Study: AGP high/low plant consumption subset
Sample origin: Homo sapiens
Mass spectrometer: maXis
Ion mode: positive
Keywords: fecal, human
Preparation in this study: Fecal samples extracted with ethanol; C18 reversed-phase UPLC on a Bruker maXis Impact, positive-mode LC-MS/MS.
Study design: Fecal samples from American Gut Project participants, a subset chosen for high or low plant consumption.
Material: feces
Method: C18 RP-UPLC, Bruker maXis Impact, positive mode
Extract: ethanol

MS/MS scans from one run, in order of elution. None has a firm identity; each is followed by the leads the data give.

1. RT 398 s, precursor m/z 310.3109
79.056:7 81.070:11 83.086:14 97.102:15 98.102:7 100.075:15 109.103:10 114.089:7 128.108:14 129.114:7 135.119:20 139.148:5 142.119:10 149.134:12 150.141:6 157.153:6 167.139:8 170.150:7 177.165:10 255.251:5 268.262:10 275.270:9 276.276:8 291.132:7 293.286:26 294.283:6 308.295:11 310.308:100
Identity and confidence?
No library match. Formula: undetermined. Mass differences fit NH3 to 293.286. Low-mass fragments fit 128.108 C7H14NO+, 97.102 C7H13+, 83.086 C6H11+, 81.070 C6H9+.

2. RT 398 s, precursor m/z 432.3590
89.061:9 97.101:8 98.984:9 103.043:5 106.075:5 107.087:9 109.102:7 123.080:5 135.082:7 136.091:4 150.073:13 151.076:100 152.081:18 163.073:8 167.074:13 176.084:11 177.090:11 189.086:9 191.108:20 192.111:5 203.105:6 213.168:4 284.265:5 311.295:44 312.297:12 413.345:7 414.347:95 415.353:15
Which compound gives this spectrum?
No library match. Formula: undetermined. Low-mass fragments fit 151.076 C9H11O2+, 109.102 C8H13+, 89.061 C4H9O2+.

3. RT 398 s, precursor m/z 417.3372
93.072:6 95.087:12 105.069:7 119.088:5 121.103:5[C9H13+] 133.102:9[C10H13+] 145.103:9[C11H13+] 147.116:18 151.076:100[C9H11O2+] 152.080:11 159.116:10 161.133:30[C12H17+] 162.141:7 173.131:14 175.144:5 177.089:6 191.108:18[C12H15O2+] 205.122:6 213.165:6[C16H21+] 253.194:9 255.210:43 256.213:5 273.222:67[C19H29O+] 283.271:12 311.289:8 400.338:5 415.335:13 417.336:74[C27H45O3+ precursor]
Best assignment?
Tentative composition C27H45O3+. This spectrum alone may not be enough to confirm it.

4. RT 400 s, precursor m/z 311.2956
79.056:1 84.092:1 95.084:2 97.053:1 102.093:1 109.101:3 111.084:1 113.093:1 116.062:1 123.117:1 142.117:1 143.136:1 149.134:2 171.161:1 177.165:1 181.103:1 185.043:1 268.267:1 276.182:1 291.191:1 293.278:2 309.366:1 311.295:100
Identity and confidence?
Tentative composition C20H39O2+. A better scan would help confirm this.

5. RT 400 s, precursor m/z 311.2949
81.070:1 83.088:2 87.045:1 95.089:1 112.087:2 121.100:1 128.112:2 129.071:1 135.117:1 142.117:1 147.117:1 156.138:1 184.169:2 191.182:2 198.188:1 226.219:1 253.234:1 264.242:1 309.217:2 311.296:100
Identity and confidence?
Tentative composition C20H39O2+. May be an in-source fragment.

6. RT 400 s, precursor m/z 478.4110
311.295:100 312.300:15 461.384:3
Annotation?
The ion is C26H56NO6+. Some main peaks are unassigned, so the spectrum may be mixed.

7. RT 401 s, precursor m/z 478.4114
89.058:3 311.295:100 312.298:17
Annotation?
The ion is C26H56NO6+. Some main peaks are unassigned, so the spectrum may be mixed.

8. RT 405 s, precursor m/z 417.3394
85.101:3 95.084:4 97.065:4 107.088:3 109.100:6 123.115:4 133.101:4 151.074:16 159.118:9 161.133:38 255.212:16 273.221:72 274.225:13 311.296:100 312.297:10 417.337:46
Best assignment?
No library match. Formula: undetermined. Low-mass fragments fit 161.133 C12H17+, 159.118 C12H15+.

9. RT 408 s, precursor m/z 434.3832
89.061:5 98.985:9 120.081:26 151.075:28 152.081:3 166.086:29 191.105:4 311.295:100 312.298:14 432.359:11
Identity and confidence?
The ion is C24H52NO5+. A better scan would help confirm this. Some main peaks are unassigned, so the spectrum may be mixed.

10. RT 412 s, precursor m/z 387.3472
81.070:63[C6H9+] 82.074:10 83.085:23[C6H11+] 85.101:26 95.046:10 95.087:59[C7H11+] 97.065:10[C6H9O+] 97.102:33[C7H13+] 99.117:18[C7H15+] 105.044:9 109.101:100[C8H13+] 110.103:12 111.118:33[C8H15+] 123.114:21 124.118:15 125.132:37 127.150:13[C9H19+] 137.131:21 138.142:10 139.143:10 147.115:11 159.118:9[C12H15+] 179.182:9 291.301:21 351.325:16 369.348:12 370.348:11 385.275:17
Annotation?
Ion C23H47O4+, likely [M+H]+ of C23H46O4; structure open.

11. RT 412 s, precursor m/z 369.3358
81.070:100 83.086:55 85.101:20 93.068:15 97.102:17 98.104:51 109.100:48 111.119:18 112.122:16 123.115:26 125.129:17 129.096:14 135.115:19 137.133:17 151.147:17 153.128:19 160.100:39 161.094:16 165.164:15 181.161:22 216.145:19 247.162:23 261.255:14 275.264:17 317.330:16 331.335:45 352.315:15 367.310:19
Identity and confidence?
Tentative composition C23H45O3+. Some main peaks are unassigned, so the spectrum may be mixed.

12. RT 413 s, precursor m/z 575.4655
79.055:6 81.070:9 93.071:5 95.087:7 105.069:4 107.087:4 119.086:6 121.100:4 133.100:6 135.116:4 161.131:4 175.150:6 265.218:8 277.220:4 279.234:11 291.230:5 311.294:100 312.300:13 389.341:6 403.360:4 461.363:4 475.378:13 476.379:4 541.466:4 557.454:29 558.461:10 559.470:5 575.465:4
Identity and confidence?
Tentative composition C36H63O5+.

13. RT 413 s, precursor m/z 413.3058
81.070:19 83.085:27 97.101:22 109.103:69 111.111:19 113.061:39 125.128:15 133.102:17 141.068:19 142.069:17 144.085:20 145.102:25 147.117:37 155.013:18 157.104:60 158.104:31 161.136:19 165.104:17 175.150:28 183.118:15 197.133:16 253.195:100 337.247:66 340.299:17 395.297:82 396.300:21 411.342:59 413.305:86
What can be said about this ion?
The ion is C27H41O3+.

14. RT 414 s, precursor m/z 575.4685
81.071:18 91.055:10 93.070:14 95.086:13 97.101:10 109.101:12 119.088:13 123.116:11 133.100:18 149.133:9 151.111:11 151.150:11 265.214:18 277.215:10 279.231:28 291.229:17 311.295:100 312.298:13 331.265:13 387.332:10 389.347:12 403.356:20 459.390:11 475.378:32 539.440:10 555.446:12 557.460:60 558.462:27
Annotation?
The ion is C36H63O5+. A better scan would help confirm this.

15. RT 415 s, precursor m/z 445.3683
83.084:5 135.080:4 136.093:4 137.095:6 149.096:7 161.060:6[C10H9O2+] 164.085:9 165.091:100[C10H13O2+] 166.095:8 173.096:4 175.075:4 175.113:7[C12H15O+] 177.093:7 187.110:5 191.107:7[C12H15O2+] 203.108:7[C13H15O2+] 205.122:19 206.129:5 217.129:3 219.137:5 231.142:5 289.212:3 371.292:7 399.326:4[C27H43O2+ loss of C2H6O] 409.349:3 427.359:55[C29H47O2+ loss of H2O] 428.363:73 429.368:11
What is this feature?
Ion C29H49O3+, likely [M+H]+ of C29H48O3; structure open. Likely class: Prenol lipids. A better scan would help confirm this.
Ranked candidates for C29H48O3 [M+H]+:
- Cc1c(C)c2c(c(C)c1O)CC(=O)C(C)(CCCC(C)CCCC(C)CCCC(C)C)O2, p=15%
- Cc1c(C)c2c(c(C)c1O)CCC(C)(CCCC(C)CCCC(C)CCCC1(C)CO1)O2 (in silico), p=6%
- something else, p=79%

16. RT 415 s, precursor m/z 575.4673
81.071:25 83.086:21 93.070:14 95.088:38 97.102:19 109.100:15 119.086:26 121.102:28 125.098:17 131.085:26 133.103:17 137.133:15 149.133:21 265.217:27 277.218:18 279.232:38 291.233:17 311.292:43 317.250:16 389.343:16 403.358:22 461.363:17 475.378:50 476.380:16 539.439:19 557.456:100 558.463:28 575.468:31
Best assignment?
Tentative composition C36H63O5+.

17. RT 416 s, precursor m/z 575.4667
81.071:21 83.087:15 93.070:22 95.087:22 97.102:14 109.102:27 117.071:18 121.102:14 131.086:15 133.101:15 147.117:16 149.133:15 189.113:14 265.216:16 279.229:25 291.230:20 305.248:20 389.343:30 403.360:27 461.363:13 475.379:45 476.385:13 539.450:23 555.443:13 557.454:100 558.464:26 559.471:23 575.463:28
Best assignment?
The ion is C36H63O5+. A better scan would help confirm this.

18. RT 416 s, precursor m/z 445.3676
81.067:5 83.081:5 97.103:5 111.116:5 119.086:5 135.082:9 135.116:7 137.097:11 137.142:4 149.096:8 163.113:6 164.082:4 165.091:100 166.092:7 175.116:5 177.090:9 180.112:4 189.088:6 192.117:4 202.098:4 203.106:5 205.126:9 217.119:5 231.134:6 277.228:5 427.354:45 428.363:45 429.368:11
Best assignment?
The ion is C29H49O3+. A better scan would help confirm this.

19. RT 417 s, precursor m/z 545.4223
125.096:7[C8H13O+] 131.085:3 135.081:7[C9H11O+] 143.086:5[C11H11+] 145.101:6[C11H13+] 146.102:3 147.117:8[C11H15+] 157.103:6[C12H13+] 201.161:3 215.180:7[C16H23+] 227.142:5 245.153:5 246.157:4 255.209:4 309.257:20 311.293:22 312.293:5 327.271:3 337.254:14 338.248:3 355.264:100[C24H35O2+] 356.269:13 357.269:4 373.277:12
Annotation?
Ion C34H57O5+, likely [M+H]+ of C34H56O5; structure open. Likely class: Steroids and steroid derivatives.
